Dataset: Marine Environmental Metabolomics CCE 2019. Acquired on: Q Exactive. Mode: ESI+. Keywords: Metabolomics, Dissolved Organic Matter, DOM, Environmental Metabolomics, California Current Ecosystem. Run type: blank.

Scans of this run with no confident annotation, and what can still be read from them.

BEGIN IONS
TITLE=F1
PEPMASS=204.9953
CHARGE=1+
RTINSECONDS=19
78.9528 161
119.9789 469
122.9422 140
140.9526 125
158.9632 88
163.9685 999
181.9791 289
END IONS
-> Reads as inorganic or metal-containing ion. Confidence 0.80.

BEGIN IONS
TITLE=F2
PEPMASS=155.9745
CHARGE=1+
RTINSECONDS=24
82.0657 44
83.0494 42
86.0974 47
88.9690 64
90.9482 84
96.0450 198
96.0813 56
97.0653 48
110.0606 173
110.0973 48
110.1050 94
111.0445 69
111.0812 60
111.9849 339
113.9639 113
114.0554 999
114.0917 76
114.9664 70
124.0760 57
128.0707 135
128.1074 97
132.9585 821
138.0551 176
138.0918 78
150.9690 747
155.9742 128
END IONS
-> Reads as inorganic or metal-containing ion. A better scan would help confirm this. Confidence 0.78.

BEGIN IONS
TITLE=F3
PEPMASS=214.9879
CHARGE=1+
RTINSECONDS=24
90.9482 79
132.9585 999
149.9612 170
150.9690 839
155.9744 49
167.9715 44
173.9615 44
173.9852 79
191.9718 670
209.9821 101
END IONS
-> Reads as inorganic or metal-containing ion. Confidence 0.80.

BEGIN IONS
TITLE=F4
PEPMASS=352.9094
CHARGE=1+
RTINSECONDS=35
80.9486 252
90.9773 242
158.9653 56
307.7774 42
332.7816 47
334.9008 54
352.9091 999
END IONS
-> Reads as inorganic or metal-containing ion. Confidence 0.80.

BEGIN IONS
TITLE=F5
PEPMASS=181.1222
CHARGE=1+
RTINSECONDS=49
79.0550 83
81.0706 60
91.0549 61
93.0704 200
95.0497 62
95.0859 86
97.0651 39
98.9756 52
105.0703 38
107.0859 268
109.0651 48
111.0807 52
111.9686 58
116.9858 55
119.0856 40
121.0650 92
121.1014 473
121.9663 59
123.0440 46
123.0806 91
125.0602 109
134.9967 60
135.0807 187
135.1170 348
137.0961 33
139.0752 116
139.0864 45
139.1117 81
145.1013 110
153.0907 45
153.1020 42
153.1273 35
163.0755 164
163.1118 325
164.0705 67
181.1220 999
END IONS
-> Likely Dihydroactinidiolide, CC1(C)CCCC2(C)OC(=O)C=C12 (C11H16O2, [M+H]+). Likely class: Benzofurans. Confidence 0.79.
Ranked candidates for C11H16O2 [M+H]+: 0.79 Dihydroactinidiolide, CC1(C)CCCC2(C)OC(=O)C=C12; 0.21 something else
Peak formulas, by exact mass: 79.0550: C6H7+; 81.0706: C6H9+; 91.0549: C7H7+; 93.0704: C7H9+; 95.0497: C6H7O+; 95.0859: C7H11+; 97.0651: C6H9O+; 105.0703: C8H9+; 107.0859: C8H11+; 109.0651: C7H9O+; 111.0807: C7H11O+; 119.0856: C9H11+; 121.0650: C8H9O+; 121.1014: C9H13+; 123.0440: C7H7O2+; 123.0806: C8H11O+; 125.0602: C7H9O2+; 135.0807: C9H11O+; 135.1170: C10H15+; 137.0961: C9H13O+; 139.0752: C8H11O2+; 139.1117: C9H15O+; 145.1013: C11H13+; 153.0907: C9H13O2+; 153.1273: C10H17O+; 163.1118: C11H15O+; 181.1220: C11H17O2+ (precursor)

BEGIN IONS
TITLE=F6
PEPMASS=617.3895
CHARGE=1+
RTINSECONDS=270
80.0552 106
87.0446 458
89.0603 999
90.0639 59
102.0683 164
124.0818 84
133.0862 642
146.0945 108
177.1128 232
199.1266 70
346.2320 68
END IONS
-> Low-mass fragments fit 89.0603 C4H9O2+, 87.0446 C4H7O2+. No confident formula. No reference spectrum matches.

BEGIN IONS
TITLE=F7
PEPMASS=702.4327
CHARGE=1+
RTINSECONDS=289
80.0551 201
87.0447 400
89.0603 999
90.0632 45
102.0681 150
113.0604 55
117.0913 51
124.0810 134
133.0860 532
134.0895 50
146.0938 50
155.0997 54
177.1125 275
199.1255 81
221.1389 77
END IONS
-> Low-mass fragments fit 113.0604 C6H9O2+, 89.0603 C4H9O2+, 87.0447 C4H7O2+. No confident formula. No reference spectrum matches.

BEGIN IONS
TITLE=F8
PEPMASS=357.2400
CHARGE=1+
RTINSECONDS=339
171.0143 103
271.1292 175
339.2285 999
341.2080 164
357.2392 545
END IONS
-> Candidate ion formulas, none certain: C18H33N2O5+, score 0.39. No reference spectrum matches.

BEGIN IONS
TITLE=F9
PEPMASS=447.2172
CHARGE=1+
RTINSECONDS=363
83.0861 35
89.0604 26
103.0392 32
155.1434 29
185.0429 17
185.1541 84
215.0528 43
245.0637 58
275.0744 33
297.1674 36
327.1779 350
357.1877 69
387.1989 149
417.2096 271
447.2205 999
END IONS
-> Losses from the precursor: C2H4O2 to 387.1989. Low-mass fragments fit 103.0392 C4H7O3+, 89.0604 C4H9O2+, 83.0861 C6H11+. No confident formula. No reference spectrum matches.

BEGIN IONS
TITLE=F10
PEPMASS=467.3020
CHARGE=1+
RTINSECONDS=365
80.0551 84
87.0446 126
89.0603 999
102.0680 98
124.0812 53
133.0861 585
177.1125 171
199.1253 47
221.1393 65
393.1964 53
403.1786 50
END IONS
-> Low-mass fragments fit 89.0603 C4H9O2+, 87.0446 C4H7O2+. Candidate ion formulas, none certain: C26H43O7+, score 0.30. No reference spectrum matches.

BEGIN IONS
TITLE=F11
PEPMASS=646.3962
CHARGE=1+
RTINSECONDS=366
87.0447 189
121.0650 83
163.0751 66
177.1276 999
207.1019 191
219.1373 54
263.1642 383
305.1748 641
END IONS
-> Likely formula C36H52O9 ([M+NH4]+, ion C36H56NO9+). Confidence 0.86.
Ranked candidates for C36H52O9 [M+NH4]+: 0.20 CC(=O)Oc1c(C)cc(CCC(=O)OCCOCCOCCOC(=O)CCc2cc(C)c(O)c(C(C)(C)C)c2)cc1C(C)(C)C (in silico); 0.80 something else
Peak formulas, by exact mass: 87.0447: C4H7O2+; 121.0650: C8H9O+; 163.0751: C10H11O2+; 177.1276: C12H17O+; 207.1019: C12H15O3+; 263.1642: C16H23O3+; 305.1748: C18H25O4+

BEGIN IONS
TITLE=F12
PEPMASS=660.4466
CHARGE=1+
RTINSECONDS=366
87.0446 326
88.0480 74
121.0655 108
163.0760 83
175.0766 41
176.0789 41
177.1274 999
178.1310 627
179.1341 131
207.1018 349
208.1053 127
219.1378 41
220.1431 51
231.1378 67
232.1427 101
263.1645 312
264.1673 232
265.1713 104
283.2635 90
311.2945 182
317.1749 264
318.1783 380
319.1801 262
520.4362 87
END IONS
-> Ion formula probably C38H62NO8+. A better scan would help confirm this. Confidence 0.71.
Peak formulas, by exact mass: 87.0446: C4H7O2+; 121.0655: C8H9O+; 163.0760: C10H11O2+; 175.0766: C11H11O2+; 177.1274: C12H17O+; 207.1018: C12H15O3+; 231.1378: C15H19O2+; 263.1645: C16H23O3+; 283.2635: C18H35O2+; 311.2945: C20H39O2+; 317.1749: C19H25O4+; 319.1801: C18H25NO4+•

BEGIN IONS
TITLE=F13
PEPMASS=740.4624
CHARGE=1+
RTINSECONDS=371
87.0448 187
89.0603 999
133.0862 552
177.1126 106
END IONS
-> Likely HO-PEG16-OH, OCCOCCOCCOCCOCCOCCOCCOCCOCCOCCOCCOCCOCCOCCOCCOCCO or a close isomer (C32H66O17, [M+NH4]+). Likely class: Organooxygen compounds. Confidence 0.90.
Ranked candidates for C32H66O17 [M+NH4]+: 0.41 HO-PEG16-OH, OCCOCCOCCOCCOCCOCCOCCOCCOCCOCCOCCOCCOCCOCCOCCOCCO; 0.59 something else
Peak formulas, by exact mass: 87.0448: C4H7O2+; 89.0603: C4H9O2+; 133.0862: C6H13O3+; 177.1126: C8H17O4+

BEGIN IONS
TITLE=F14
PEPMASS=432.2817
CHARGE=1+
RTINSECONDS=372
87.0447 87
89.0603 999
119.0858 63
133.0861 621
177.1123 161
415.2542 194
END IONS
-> [M+NH4]+ of C18H38O10; best candidate, uncertain: Nonaethylene glycol, OCCOCCOCCOCCOCCOCCOCCOCCOCCO. Likely class: Organooxygen compounds. Confidence 0.50.
Ranked candidates for C18H38O10 [M+NH4]+: 0.50 Nonaethylene glycol, OCCOCCOCCOCCOCCOCCOCCOCCOCCO; 0.50 something else
Peak formulas, by exact mass: 87.0447: C4H7O2+; 89.0603: C4H9O2+; 119.0858: C9H11+; 133.0861: C6H13O3+; 177.1123: C8H17O4+; 415.2542: C18H39O10+

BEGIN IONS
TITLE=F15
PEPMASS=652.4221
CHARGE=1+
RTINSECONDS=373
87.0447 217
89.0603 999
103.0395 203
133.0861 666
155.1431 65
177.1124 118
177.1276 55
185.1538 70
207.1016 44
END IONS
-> Low-mass fragments fit 103.0395 C4H7O3+, 89.0603 C4H9O2+, 87.0447 C4H7O2+. No confident formula. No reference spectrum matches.

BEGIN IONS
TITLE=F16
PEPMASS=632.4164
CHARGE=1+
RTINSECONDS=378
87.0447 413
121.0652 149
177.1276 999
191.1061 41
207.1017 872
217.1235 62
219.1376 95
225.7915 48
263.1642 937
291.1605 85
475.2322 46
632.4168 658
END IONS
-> Likely formula C36H54O8 ([M+NH4]+, ion C36H58NO8+). Confidence 0.74.
Ranked candidates for C36H54O8 [M+NH4]+: 0.16 Cc1cc(CCC(=O)OCCOCCCCOCCOC(=O)CCc2cc(C)c(O)c(C(C)(C)C)c2)cc(C(C)(C)C)c1O (in silico); 0.84 something else
Peak formulas, by exact mass: 87.0447: C4H7O2+; 121.0652: C8H9O+; 177.1276: C12H17O+; 207.1017: C12H15O3+; 217.1235: C14H17O2+; 263.1642: C16H23O3+; 291.1605: C17H23O4+; 632.4168: C36H58NO8+ (precursor)
